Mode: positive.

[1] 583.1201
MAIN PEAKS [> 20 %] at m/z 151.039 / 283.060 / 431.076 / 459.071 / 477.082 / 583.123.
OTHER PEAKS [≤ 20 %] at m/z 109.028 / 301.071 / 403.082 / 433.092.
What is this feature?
Fragments with one fitting formula: 109.028 C6H5O2+. Candidate ion formulas, none certain: C19H29N4O13P2+, score 0.10. tR 5.3 min.

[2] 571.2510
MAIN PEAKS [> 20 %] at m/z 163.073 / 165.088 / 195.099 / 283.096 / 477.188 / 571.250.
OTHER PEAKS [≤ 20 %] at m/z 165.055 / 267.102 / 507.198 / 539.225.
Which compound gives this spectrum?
Neutral losses: CH4O to 539.225. Candidate ion formulas, none certain: C29H40NaO10+, score 0.34. tR 5.3 min.

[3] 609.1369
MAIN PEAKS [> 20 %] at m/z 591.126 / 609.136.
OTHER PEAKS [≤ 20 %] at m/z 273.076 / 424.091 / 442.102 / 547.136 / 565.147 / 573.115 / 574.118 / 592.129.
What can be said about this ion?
Ion C32H26NaO11+, likely [M+Na]+ of C32H26O11; structure open. tR 5.0 min.
Peak assignments: 609.136: C32H26NaO11+ (precursor) | 591.126: C32H24NaO10+ (H2O lost) | 565.147: C31H26NaO9+ (CO2 lost) | 547.136: C31H24NaO8+ (CH2O3 lost) | 273.076: C15H13O5+

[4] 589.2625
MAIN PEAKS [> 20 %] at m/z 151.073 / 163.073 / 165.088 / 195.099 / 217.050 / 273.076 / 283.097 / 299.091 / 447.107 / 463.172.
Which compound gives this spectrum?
No confident match or formula. tR 4.8 min.

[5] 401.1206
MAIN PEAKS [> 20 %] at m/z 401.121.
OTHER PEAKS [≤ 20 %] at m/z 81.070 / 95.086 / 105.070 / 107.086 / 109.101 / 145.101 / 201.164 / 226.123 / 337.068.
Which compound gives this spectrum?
Ion formula probably C19H22NaO8+. tR 5.3 min.
Peak assignments: 401.121: C19H22NaO8+ (precursor) | 201.164: C15H21+ (C4HNaO8 lost) | 145.101: C11H13+ | 109.101: C8H13+ | 107.086: C8H11+ | 105.070: C8H9+ | 95.086: C7H11+ | 81.070: C6H9+

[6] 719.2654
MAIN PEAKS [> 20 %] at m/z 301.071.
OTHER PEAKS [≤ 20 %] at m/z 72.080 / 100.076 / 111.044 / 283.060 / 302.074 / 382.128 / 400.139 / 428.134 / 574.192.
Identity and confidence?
Ion formula probably C34H43N2O15+. tR 4.6 min.
Peak assignments: 428.134: C22H22NO8+ | 400.139: C21H22NO7+ | 382.128: C21H20NO6+ | 301.071: C16H13O6+ | 283.060: C16H11O5+ | 111.044: C6H7O2+ | 100.076: C5H10NO+

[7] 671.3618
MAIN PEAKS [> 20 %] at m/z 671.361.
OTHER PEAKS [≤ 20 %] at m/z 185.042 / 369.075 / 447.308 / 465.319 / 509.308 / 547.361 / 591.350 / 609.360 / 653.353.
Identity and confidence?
Ion C32H56NaO13+, likely [M+Na]+ of C32H56O13; structure open. tR 5.0 min.
Peak assignments: 671.361: C32H56NaO13+ (precursor) | 653.353: C32H54NaO12+ (H2O lost) | 609.360: C31H54NaO10+ (CH2O3 lost) | 591.350: C31H52NaO9+ (CH4O4 lost) | 547.361: C30H52NaO7+ (C2H4O6 lost) | 509.308: C26H46NaO8+ (C6H10O5 lost) | 465.319: C25H46NaO6+ | 447.308: C25H44NaO5+ | 185.042: C6H10NaO5+

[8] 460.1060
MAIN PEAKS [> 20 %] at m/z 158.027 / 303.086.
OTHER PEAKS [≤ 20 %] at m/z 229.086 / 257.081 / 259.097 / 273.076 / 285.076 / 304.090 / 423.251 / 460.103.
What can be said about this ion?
Candidate ion formulas, none certain: C22H22NO8S+, score 0.89. Top candidate: [M+H]+ of C22H21NO8S. Under C22H22NO8S+: fragments: 303.086 C16H15O6+, 285.076 C16H13O5+, 273.076 C15H13O5+, 259.097 C15H15O4+, 257.081 C15H13O4+, 229.086 C14H13O3+, 158.027 C6H8NO2S+. tR 4.9 min.

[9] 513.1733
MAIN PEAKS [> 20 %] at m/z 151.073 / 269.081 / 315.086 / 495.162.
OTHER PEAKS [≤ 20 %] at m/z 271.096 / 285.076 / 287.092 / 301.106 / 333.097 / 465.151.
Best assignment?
Ion formula probably C25H30NaO10+. tR 4.7 min.
Peak assignments: 495.162: C25H28NaO9+ (H2O lost) | 465.151: C24H26NaO8+ (CH4O2 lost) | 333.097: C17H17O7+ (C8H13NaO3 lost) | 315.086: C17H15O6+ (C8H15NaO4 lost) | 301.106: C17H17O5+ | 287.092: C16H15O5+ | 285.076: C16H13O5+ | 271.096: C16H15O4+ | 269.081: C16H13O4+ | 151.073: C7H12NaO2+

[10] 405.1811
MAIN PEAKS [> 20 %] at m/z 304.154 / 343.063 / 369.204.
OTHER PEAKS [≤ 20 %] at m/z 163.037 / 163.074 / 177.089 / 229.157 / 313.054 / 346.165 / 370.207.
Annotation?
Ion C21H31ClNaO4+, likely [M+Na]+ of C21H31ClO4; structure open. A better scan would help confirm this. tR 4.9 min.
Peak assignments: 369.204: C21H30NaO4+ (HCl lost) | 229.157: C14H22NaO+ (C7H9ClO3 lost) | 177.089: C9H14NaO2+ | 163.037: C7H8NaO3+

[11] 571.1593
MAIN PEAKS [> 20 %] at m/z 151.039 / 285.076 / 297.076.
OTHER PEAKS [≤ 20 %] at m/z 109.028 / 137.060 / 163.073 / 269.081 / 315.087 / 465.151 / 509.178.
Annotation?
Ion formula probably C32H27O10+. tR 4.9 min.
Peak assignments: 315.087: C17H15O6+ | 297.076: C17H13O5+ | 285.076: C16H13O5+ | 269.081: C16H13O4+ | 151.039: C8H7O3+ | 137.060: C8H9O2+ | 109.028: C6H5O2+

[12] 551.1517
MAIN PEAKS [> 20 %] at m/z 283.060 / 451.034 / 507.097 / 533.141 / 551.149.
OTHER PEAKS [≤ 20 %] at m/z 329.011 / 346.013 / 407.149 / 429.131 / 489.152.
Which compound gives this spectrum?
Neutral losses: H2O to 533.141. tR 5.1 min.

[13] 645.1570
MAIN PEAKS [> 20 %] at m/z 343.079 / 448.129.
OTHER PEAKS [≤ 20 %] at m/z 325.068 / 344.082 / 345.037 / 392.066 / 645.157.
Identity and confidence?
Ion formula probably C26H29N8O8S2+. A better scan would help confirm this. tR 5.1 min.

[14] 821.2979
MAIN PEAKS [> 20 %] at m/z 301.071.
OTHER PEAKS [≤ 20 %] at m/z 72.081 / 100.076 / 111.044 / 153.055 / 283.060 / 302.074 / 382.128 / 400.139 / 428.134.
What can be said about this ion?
Fragments with one fitting formula: 153.055 C8H9O3+, 111.044 C6H7O2+, 100.076 C5H10NO+. tR 5.2 min.

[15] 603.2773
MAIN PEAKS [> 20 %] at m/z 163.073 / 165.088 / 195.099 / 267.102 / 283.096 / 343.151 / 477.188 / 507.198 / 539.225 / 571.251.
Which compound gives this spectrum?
Neutral losses: CH4O to 571.251. Candidate ion formulas, none certain: C30H44NaO11+, score 0.25. tR 5.3 min.

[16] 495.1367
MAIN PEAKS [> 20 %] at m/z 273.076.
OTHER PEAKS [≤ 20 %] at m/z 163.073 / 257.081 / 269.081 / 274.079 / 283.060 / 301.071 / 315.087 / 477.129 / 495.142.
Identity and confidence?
Candidate ion formulas, none certain: C23H24N2NaO9+, score 0.21. tR 5.1 min.

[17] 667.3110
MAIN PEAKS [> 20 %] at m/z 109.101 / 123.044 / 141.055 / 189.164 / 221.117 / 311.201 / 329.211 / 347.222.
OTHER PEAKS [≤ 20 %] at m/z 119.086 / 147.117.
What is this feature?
Ion formula probably C37H47O11+. tR 5.5 min.
Peak assignments: 347.222: C21H31O4+ | 329.211: C21H29O3+ | 311.201: C21H27O2+ | 221.117: C13H17O3+ | 189.164: C14H21+ | 147.117: C11H15+ | 141.055: C7H9O3+ | 123.044: C7H7O2+ | 119.086: C9H11+ | 109.101: C8H13+

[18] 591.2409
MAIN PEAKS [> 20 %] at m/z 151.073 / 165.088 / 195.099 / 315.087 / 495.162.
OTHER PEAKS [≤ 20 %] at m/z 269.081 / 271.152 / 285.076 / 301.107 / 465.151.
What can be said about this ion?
Unassigned. tR 4.7 min.

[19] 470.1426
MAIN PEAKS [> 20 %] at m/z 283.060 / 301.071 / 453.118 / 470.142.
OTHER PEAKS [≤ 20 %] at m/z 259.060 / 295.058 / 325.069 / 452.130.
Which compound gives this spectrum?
Not annotated. tR 4.6 min.

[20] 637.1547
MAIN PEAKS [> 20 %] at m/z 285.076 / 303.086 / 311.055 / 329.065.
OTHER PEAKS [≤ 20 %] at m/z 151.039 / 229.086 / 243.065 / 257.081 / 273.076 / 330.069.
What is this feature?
Ion formula probably C32H29O14+. Another ion of the same compound would help confirm this. tR 5.4 min.
Peak assignments: 329.065: C17H13O7+ | 311.055: C17H11O6+ | 303.086: C16H15O6+ | 285.076: C16H13O5+ | 273.076: C15H13O5+ | 257.081: C15H13O4+ | 243.065: C14H11O4+ | 229.086: C14H13O3+ | 151.039: C8H7O3+

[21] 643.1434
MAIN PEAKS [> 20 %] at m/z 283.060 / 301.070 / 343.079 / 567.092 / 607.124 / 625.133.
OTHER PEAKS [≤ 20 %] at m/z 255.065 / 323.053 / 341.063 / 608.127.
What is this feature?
Neutral losses: H2O to 625.133, 2 H2O to 607.124. tR 5.2 min.

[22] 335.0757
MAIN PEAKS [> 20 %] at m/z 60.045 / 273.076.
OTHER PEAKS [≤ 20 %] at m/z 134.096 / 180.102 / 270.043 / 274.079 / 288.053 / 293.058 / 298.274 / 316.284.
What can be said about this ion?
Ion formula C16H15O8+; adduct and structure open. A better scan would help confirm this. tR 4.5 min.

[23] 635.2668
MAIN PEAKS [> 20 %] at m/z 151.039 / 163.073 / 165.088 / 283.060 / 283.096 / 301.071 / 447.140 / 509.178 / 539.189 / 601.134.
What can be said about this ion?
No annotation. tR 5.0 min.

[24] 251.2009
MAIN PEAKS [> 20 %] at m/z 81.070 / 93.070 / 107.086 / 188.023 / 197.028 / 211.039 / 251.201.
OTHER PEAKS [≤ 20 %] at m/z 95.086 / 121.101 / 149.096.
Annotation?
Ion formula C16H27O2+; adduct and structure open. tR 5.0 min.
Peak assignments: 251.201: C16H27O2+ (precursor) | 149.096: C10H13O+ (C6H14O lost) | 121.101: C9H13+ (C7H14O2 lost) | 107.086: C8H11+ (C8H16O2 lost) | 95.086: C7H11+ (C9H16O2 lost) | 93.070: C7H9+ (C9H18O2 lost) | 81.070: C6H9+ (C10H18O2 lost)

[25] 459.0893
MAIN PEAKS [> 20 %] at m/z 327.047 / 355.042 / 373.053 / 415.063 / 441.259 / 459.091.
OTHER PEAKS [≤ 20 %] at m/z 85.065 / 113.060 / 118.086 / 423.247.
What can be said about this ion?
Ion formula probably C20H20NaO11+. tR 4.8 min.
Peak assignments: 459.091: C20H20NaO11+ (precursor) | 415.063: C18H16NaO10+ (C2H4O lost) | 373.053: C16H14NaO9+ (C4H6O2 lost) | 355.042: C16H12NaO8+ (C4H8O3 lost) | 327.047: C15H12NaO7+ (C5H8O4 lost) | 113.060: C6H9O2+ | 85.065: C5H9O+

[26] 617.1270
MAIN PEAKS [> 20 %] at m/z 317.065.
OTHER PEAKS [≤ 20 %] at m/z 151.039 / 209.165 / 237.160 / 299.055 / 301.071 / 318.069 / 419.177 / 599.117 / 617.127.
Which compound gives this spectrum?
Ion C30H26NaO13+, likely [M+Na]+ of C30H26O13; structure open. Another ion of the same compound would help confirm this. tR 4.6 min.
Peak assignments: 617.127: C30H26NaO13+ (precursor) | 599.117: C30H24NaO12+ (H2O lost) | 317.065: C16H13O7+ | 301.071: C16H13O6+ | 299.055: C16H11O6+ | 151.039: C8H7O3+

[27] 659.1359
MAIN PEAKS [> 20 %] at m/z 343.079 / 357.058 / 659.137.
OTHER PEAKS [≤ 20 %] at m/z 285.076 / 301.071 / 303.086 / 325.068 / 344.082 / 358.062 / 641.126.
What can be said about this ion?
Ion C32H28NaO14+, likely [M+Na]+ of C32H28O14; structure open. Another ion of the same compound would help confirm this. tR 5.4 min.
Peak assignments: 659.137: C32H28NaO14+ (precursor) | 641.126: C32H26NaO13+ (H2O lost) | 357.058: C16H14NaO8+ | 343.079: C16H16NaO7+ | 325.068: C16H14NaO6+ | 303.086: C16H15O6+

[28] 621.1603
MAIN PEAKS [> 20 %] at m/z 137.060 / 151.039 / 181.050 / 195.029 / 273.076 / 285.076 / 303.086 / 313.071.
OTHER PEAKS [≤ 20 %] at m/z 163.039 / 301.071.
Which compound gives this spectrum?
Candidate ion formulas, none certain: C32H29O13+, score 0.80. Top candidate: [M+H]+ of C32H28O13. Under C32H29O13+: main product ions: 313.071 C17H13O6+, 303.086 C16H15O6+, 301.071 C16H13O6+, 285.076 C16H13O5+, 273.076 C15H13O5+, 195.029 C9H7O5+, 181.050 C9H9O4+, 163.039 C9H7O3+, 151.039 C8H7O3+, 137.060 C8H9O2+. tR 5.2 min.

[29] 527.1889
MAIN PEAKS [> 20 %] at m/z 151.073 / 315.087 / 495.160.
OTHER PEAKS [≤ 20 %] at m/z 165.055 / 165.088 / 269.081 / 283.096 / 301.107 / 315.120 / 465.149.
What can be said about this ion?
Candidate ion formulas, none certain: C26H32NaO10+, score 0.34. tR 4.7 min.

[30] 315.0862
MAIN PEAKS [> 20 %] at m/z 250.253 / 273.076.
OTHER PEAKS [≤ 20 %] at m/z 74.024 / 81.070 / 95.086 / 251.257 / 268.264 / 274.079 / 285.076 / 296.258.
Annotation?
Ion C17H15O6+, likely [M+H]+ of C17H14O6; structure open. tR 4.9 min.
Peak assignments: 285.076: C16H13O5+ (CH2O lost) | 273.076: C15H13O5+ (C2H2O lost) | 81.070: C6H9+

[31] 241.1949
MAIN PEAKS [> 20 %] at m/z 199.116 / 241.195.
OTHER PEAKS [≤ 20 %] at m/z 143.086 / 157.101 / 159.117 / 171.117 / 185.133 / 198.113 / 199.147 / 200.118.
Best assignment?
Ion formula C18H25+; adduct and structure open. tR 5.4 min.
Chance of each structure for C18H24 [M+H]+: octadeca-1,3,5,7,9,11,13-heptaene, C=CC=CC=CC=CC=CC=CC=CCCCC 7% | something else 93%
Peak assignments: 241.195: C18H25+ (precursor) | 185.133: C14H17+ (C4H8 lost) | 171.117: C13H15+ (C5H10 lost) | 159.117: C12H15+ (C6H10 lost) | 157.101: C12H13+ (C6H12 lost) | 143.086: C11H11+ (C7H14 lost)

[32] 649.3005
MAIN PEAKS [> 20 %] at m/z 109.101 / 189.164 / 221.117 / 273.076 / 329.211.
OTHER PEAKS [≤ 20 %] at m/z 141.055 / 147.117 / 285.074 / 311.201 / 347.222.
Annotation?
Candidate ion formulas, none certain: C37H45O10+, score 0.77. Top candidate: [M+H]+ of C37H44O10. Under C37H45O10+: peaks explained: 347.222 C21H31O4+, 329.211 C21H29O3+, 311.201 C21H27O2+, 273.076 C15H13O5+, 221.117 C13H17O3+, 189.164 C14H21+, 147.117 C11H15+, 141.055 C7H9O3+, 109.101 C8H13+. tR 5.5 min.

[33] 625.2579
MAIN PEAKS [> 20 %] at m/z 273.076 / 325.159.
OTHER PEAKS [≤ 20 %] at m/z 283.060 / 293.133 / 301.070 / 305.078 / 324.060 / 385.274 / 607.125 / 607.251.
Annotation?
Candidate ion formulas, none certain: C27H42N2NaO13+, score 0.12. tR 5.3 min.

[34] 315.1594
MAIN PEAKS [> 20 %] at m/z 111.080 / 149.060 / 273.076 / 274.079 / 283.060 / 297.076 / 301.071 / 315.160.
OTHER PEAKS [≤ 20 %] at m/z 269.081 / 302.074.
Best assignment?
Ion C19H23O4+, likely [M+H]+ of C19H22O4; structure open. Much of the strong signal is not assigned to this ion. tR 5.4 min.

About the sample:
Organism or sample type: Alternaria
MS platform: Q Exactive
Time: 3 weeks
Extract: ethyl acetate
Method: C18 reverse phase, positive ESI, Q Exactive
Material: fungal culture extract
Project: Chemical and Genetic Fungal Diversity
